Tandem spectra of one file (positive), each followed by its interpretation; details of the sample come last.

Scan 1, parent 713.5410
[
• 55.0156 → 6,
• 57.0698 → 10 [C4H9+],
• 59.0488 → 100 [C3H7O+],
• 69.0445 → 6,
• 71.0303 → 6,
• 77.0412 → 6,
• 85.0638 → 9 [C5H9O+],
• 109.1011 → 13 [C8H13+],
• 115.1118 → 28 [C7H15O+],
• 117.0908 → 37 [C6H13O2+],
• 120.9655 → 6,
• 133.1007 → 12 [C10H13+],
• 157.0862 → 10 [C8H13O3+],
• 160.9188 → 7,
• 161.0959 → 7 [C11H13O+],
• 164.0077 → 17,
• 167.1062 → 7 [C10H15O2+],
• 171.1154 → 7 [C13H15+],
• 173.1531 → 40 [C10H21O2+],
• 182.0469 → 7,
• 184.0725 → 25 [C9H12O4+•],
• 215.1051 → 7 [C14H15O2+],
• 227.1427 → 8 [C16H19O+],
• 237.1107 → 10 [C13H17O4+],
• 243.8820 → 7,
• 249.9780 → 6,
• 251.8095 → 7,
• 256.2596 → 7,
• 259.1687 → 19 [C17H23O2+],
• 429.1893 → 7,
• 474.0146 → 6,
• 518.0644 → 7,
• 572.4731 → 7,
• 585.3389 → 6,
• 648.3234 → 7,
• 652.8350 → 6
]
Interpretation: Ion formula probably C37H77O12+. Elutes at 10.5 min.
Chance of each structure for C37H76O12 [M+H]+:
  CCCCOCC(C)OCC(C)OCC(C)OCC(C)OCC(C)OCC(C)OCC(C)OCC(C)OCC(C)OCC(C)OCC(C)O 0.10
  CCCCOC(C)COC(C)COC(C)COC(C)COC(C)COC(C)COC(C)COC(C)COC(C)COC(C)COC(C)CO 0.07
  none of these 0.83

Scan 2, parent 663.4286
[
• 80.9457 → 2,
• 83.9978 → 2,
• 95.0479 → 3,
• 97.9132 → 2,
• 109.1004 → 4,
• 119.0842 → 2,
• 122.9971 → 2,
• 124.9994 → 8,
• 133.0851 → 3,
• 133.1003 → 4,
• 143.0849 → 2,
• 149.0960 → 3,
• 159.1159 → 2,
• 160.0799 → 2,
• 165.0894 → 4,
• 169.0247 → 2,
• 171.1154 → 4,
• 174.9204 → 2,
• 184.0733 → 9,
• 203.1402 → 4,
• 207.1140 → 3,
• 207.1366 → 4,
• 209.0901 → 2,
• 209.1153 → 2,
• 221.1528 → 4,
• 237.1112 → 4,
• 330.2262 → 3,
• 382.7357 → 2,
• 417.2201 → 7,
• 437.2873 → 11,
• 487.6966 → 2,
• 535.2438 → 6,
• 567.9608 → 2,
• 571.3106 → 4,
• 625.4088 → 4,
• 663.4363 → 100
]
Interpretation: Low-mass fragments fit 159.1159 C12H15+, 149.0960 C10H13O+, 143.0849 C11H11+, 133.1003 C10H13+, 133.0851 C6H13O3+, 109.1004 C8H13+. Often a marker: 133.0851 (polyethylene glycol unit); isomers are possible. Elutes at 9.8 min.

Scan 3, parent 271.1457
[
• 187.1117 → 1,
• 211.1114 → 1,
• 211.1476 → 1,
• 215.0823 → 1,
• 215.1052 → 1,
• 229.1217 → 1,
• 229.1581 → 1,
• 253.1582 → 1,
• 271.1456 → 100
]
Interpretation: Reads as calcium adduct ion (CaC13H24N2Na+). Elutes at 9.7 min.

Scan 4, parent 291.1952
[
• 249.1846 → 100 [C16H25O2+],
• 250.1878 → 13,
• 291.1951 → 58 [C18H27O3+ (precursor)]
]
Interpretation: Ion formula C18H27O3+; adduct and structure open. A better scan would help confirm this. Elutes at 10.1 min.

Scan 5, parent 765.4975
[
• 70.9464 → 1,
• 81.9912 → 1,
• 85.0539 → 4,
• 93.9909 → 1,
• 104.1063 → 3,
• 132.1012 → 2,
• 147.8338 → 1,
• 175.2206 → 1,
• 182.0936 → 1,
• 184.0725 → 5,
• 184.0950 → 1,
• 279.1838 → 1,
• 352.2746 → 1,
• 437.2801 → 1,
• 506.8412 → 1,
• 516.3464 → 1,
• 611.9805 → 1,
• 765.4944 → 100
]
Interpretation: Low-mass fragments fit 132.1012 C6H14NO2+, 104.1063 C5H14NO+. Often a marker: 104.1063 (choline); isomers are possible. Elutes at 9.7 min.

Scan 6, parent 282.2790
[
• 69.0694 → 6 [C5H9+],
• 81.0695 → 6 [C6H9+],
• 83.0851 → 9 [C6H11+],
• 95.0849 → 9 [C7H11+],
• 97.0642 → 3 [C6H9O+],
• 97.1007 → 13 [C7H13+],
• 100.0756 → 5 [C5H10NO+],
• 109.1008 → 6 [C8H13+],
• 111.0800 → 6 [C7H11O+],
• 111.1162 → 10 [C8H15+],
• 114.0909 → 10 [C6H12NO+],
• 121.1008 → 8 [C9H13+],
• 123.1166 → 3 [C9H15+],
• 125.0957 → 5 [C8H13O+],
• 125.1321 → 4 [C9H17+],
• 128.1065 → 7 [C7H14NO+],
• 135.1165 → 10 [C10H15+],
• 137.1324 → 3 [C10H17+],
• 139.1111 → 5 [C9H15O+],
• 142.1222 → 5 [C8H16NO+],
• 149.1322 → 8 [C11H17+],
• 151.1481 → 3 [C11H19+],
• 153.1271 → 5 [C10H17O+],
• 156.1374 → 4 [C9H18NO+],
• 163.1483 → 7,
• 167.1427 → 3 [C11H19O+],
• 170.1533 → 4 [C10H20NO+],
• 177.1630 → 4,
• 184.1694 → 4 [C11H22NO+],
• 191.1787 → 3,
• 212.2001 → 3 [C13H26NO+],
• 247.2412 → 29 [C18H31+],
• 250.1062 → 4,
• 262.0403 → 4,
• 265.2517 → 28 [C18H33O+],
• 282.2780 → 100 [C18H36NO+ (precursor)]
]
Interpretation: Tentatively the lipid FA 18:1 amide (C18H35NO, [M+H]+). Elutes at 10.6 min.

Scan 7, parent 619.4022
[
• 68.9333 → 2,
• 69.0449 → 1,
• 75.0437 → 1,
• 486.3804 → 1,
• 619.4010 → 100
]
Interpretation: Ion formula C30H60NaO11+; adduct and structure open. This ion alone may not settle the call. Elutes at 9.8 min.

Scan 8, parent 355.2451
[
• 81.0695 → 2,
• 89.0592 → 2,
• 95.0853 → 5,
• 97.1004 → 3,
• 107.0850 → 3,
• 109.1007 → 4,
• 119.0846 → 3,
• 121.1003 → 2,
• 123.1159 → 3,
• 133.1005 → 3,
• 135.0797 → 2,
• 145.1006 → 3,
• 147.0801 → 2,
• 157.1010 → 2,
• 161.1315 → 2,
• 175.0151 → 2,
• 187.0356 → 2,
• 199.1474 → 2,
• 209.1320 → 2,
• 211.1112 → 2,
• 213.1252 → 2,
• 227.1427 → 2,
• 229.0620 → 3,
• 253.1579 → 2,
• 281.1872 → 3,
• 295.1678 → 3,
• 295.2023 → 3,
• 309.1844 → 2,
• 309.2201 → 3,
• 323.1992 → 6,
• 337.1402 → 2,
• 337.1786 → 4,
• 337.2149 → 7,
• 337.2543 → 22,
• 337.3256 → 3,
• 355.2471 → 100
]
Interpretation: Low-mass fragments fit 161.1315 C12H17+, 157.1010 C12H13+, 145.1006 C11H13+, 135.0797 C9H11O+, 133.1005 C10H13+, 121.1003 C9H13+, 109.1007 C8H13+, 107.0850 C8H11+, 97.1004 C7H13+, 95.0853 C7H11+, 89.0592 C4H9O2+, 81.0695 C6H9+. Elutes at 9.9 min.

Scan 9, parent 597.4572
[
• 57.0697 → 16 [C4H9+],
• 59.0488 → 100 [C3H7O+],
• 71.0851 → 12 [C5H11+],
• 83.0849 → 8 [C6H11+],
• 85.1007 → 13 [C6H13+],
• 89.0592 → 35 [C4H9O2+],
• 95.0849 → 11 [C7H11+],
• 97.1003 → 8 [C7H13+],
• 101.0956 → 8 [C6H13O+],
• 107.0849 → 8 [C8H11+],
• 109.0638 → 11 [C7H9O+],
• 109.1005 → 10 [C8H13+],
• 115.1111 → 17 [C7H15O+],
• 117.0906 → 36 [C6H13O2+],
• 119.0847 → 8 [C9H11+],
• 121.1002 → 9 [C9H13+],
• 123.1159 → 8 [C9H15+],
• 126.9454 → 7,
• 133.0854 → 39 [C6H13O3+],
• 133.1004 → 15 [C10H13+],
• 135.0791 → 9 [C9H11O+],
• 147.0795 → 11 [C10H11O+],
• 147.1157 → 9 [C11H15+],
• 149.0951 → 11 [C10H13O+],
• 151.0743 → 8 [C9H11O2+],
• 161.0956 → 8 [C11H13O+],
• 163.1109 → 11 [C11H15O+],
• 171.1161 → 13 [C13H15+],
• 173.1535 → 34 [C10H21O2+],
• 184.0720 → 8,
• 219.1728 → 9 [C15H23O+],
• 227.1999 → 8 [C14H27O2+],
• 259.1668 → 7,
• 333.1663 → 11,
• 429.3271 → 8,
• 569.3378 → 16
]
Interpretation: Ion formula probably C31H65O10+. A better scan would help confirm this. Elutes at 10.1 min.
Chance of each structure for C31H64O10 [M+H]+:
  CCCCOC(C)COC(C)COC(C)COC(C)COC(C)COC(C)COC(C)COC(C)COC(C)CO 0.13
  CCCCOCC(C)OCC(C)OCC(C)OCC(C)OCC(C)OCC(C)OCC(C)OCC(C)OCC(C)O 0.09
  COCCOCC(C)OCC(C)OCC(C)OCC(C)OCC(C)OCC(C)OCC(C)OCC(C)OCC(C)C 0.04
  none of these 0.74

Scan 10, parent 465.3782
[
• 57.0673 → 5,
• 57.0702 → 33 [C4H9+],
• 59.0494 → 36 [C3H7O+],
• 69.0700 → 5 [C5H9+],
• 71.0851 → 100 [C5H11+],
• 81.0698 → 4,
• 83.0849 → 9 [C6H11+],
• 85.1007 → 13 [C6H13+],
• 89.0592 → 61,
• 95.0856 → 4 [C7H11+],
• 97.1008 → 14 [C7H13+],
• 99.0805 → 5 [C6H11O+],
• 103.0749 → 10 [C5H11O2+],
• 107.0702 → 6 [C4H11O3+],
• 109.1013 → 6 [C8H13+],
• 111.1169 → 6 [C8H15+],
• 113.1315 → 8 [C8H17+],
• 117.0906 → 32 [C6H13O2+],
• 123.1169 → 5 [C9H15+],
• 133.0854 → 54,
• 135.1177 → 4,
• 149.0959 → 4,
• 159.1174 → 4,
• 173.0965 → 4 [C12H13O+],
• 177.1118 → 12,
• 239.1484 → 4 [C10H23O6+],
• 246.0910 → 5,
• 260.1059 → 8,
• 261.1153 → 5,
• 283.1770 → 8,
• 419.2948 → 4,
• 433.2725 → 5,
• 437.1479 → 9,
• 442.1501 → 7,
• 447.2896 → 5,
• 460.1654 → 12
]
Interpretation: Tentatively CCCCCCCCCCCCCOCCOCCOCCOCCOCCOCCO or a related isomer (C25H52O7, [M+H]+). Likely class: Organooxygen compounds. Elutes at 10.4 min.
Chance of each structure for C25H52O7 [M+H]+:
  CCCCCCCCCCCCCOCCOCCOCCOCCOCCOCCO 0.19
  CCCCCCCCCCCCOCC(C)OCCOCCOCCOCCOCCO (in silico) 0.04
  none of these 0.77

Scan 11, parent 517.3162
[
• 181.0487 → 2,
• 207.1374 → 6 [C13H19O2+],
• 209.1167 → 41 [C12H17O3+],
• 219.1006 → 2,
• 237.1115 → 100 [C13H17O4+],
• 255.1215 → 3,
• 293.1737 → 6 [C17H25O4+],
• 461.2509 → 9 [C26H37O7+],
• 517.3174 → 2 [C30H45O7+ (precursor)]
]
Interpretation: Likely formula C30H44O7 ([M+H]+, ion C30H45O7+). Elutes at 10.5 min.

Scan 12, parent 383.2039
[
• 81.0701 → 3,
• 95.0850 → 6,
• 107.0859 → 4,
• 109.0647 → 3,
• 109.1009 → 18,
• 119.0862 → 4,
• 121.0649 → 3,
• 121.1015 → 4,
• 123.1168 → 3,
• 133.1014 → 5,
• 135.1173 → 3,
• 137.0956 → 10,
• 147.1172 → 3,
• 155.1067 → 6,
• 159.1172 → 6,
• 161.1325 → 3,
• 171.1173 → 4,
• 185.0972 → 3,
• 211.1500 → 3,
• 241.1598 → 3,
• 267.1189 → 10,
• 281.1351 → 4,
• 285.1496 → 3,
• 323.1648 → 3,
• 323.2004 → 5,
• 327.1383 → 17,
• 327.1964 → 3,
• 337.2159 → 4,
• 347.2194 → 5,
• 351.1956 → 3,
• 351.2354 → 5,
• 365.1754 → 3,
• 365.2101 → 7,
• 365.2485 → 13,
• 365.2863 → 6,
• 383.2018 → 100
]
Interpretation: Ion formula C18H32NaO7+; adduct and structure open. A better scan would help confirm this. Elutes at 9.7 min.

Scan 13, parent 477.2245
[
• 53.0243 → 5,
• 69.0694 → 3 [C5H9+],
• 91.0537 → 2,
• 111.1163 → 16 [C8H15+],
• 112.1196 → 1,
• 171.0046 → 3,
• 199.1685 → 2,
• 279.0618 → 66 [C15H12NaO4+],
• 280.0651 → 9,
• 365.1685 → 1,
• 389.1710 → 17 [C23H26NaO4+],
• 390.1744 → 4,
• 477.2229 → 100 [C27H34NaO6+ (precursor)]
]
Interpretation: Tentatively CC(C)C(=O)OCC(C)(C)C(OC(=O)c1ccccc1C(=O)OCc1ccccc1)C(C)C or a related isomer (C27H34O6, [M+Na]+). Elutes at 10.4 min.
Chance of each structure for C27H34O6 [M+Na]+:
  CC(C)C(=O)OCC(C)(C)C(OC(=O)c1ccccc1C(=O)OCc1ccccc1)C(C)C 0.56
  CCCC(=O)OCC(C)(C)C(OC(=O)c1ccccc1C(=O)OCc1ccccc1)C(C)C 0.08
  CC(C)C(=O)OC(C(C)C)C(C)(C)COC(=O)c1ccccc1C(=O)OCc1ccccc1 (in silico) 0.03
  none of these 0.33

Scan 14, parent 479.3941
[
• 57.0695 → 36 [C4H9+],
• 57.9276 → 7,
• 59.0488 → 44 [C3H7O+],
• 71.0851 → 100 [C5H11+],
• 81.0694 → 8 [C6H9+],
• 83.0852 → 12 [C6H11+],
• 97.1006 → 14 [C7H13+],
• 98.0687 → 8,
• 109.1006 → 7 [C8H13+],
• 117.0906 → 45 [C6H13O2+],
• 117.9640 → 7,
• 123.1160 → 10 [C9H15+],
• 133.1007 → 8 [C10H13+],
• 140.8469 → 6,
• 157.0035 → 8,
• 187.1095 → 7,
• 219.1400 → 13,
• 280.2810 → 6,
• 305.8207 → 7,
• 307.1788 → 6,
• 365.8041 → 7,
• 399.3058 → 17,
• 443.2743 → 15
]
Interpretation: Likely formula C26H54O7 ([M+H]+, ion C26H55O7+). Elutes at 10.6 min.
Chance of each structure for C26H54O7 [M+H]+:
  CCCCCCCCOCC(C)OCC(C)OCC(C)OCC(C)OCC(C)OCC(C)O (in silico) 0.10
  CCCCC(CC)COCC(C)OCC(C)OCC(C)OCC(C)OCC(C)OCC(C)O (in silico) 0.07
  CCCCCCCCOC(C)COC(C)COC(C)COC(C)COC(C)COC(C)CO 0.05
  none of these 0.78

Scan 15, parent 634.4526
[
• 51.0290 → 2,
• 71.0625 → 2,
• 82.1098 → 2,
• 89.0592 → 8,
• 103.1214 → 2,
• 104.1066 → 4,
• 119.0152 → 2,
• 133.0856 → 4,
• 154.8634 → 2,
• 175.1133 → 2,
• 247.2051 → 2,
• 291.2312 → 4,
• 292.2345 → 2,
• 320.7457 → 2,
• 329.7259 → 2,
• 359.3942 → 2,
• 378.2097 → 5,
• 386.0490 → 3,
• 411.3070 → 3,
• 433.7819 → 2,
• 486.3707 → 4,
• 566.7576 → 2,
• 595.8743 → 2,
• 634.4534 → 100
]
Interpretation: Ion formula probably C33H64NO10+. Elutes at 9.9 min.

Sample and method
Source given for the study: environmental samples
Instrument: LTQ Orbitrap Elite
Study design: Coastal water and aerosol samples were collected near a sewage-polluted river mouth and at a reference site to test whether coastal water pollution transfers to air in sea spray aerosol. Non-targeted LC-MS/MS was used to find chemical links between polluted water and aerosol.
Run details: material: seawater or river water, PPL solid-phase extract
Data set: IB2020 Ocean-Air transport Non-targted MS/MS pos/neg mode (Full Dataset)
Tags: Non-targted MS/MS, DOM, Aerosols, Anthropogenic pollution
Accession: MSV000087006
